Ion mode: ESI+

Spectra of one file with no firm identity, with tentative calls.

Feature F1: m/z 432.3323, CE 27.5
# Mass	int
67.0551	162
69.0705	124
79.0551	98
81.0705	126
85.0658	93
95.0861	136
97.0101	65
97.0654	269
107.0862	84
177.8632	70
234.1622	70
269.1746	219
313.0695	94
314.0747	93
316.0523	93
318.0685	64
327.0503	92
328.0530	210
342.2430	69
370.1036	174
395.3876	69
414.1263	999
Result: Tentative composition C23H46NO6+. This spectrum alone may not be enough to confirm it. Some main peaks are unassigned, so the spectrum may be mixed.

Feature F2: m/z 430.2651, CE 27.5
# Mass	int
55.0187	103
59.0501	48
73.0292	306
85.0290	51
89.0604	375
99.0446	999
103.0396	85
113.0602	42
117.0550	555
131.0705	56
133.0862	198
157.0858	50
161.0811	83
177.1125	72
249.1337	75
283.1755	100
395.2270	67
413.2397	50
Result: Fragment formulas: 117.0550 C5H9O3+, 99.0446 C5H7O2+. C18H40NO10+; most likely C18H36O10 as [M+NH4]+. No structure assigned. Confidence 0.85.

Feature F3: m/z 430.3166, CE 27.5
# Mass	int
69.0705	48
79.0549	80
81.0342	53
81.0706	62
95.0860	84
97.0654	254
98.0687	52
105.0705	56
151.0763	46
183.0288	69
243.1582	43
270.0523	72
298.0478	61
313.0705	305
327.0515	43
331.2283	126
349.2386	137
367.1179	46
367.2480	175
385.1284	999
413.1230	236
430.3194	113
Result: Main product ions: 367.2480 C21H35O5+, 97.0654 C6H9O+. Tentative composition C23H44NO6+. Some main peaks are unassigned, so the spectrum may be mixed.
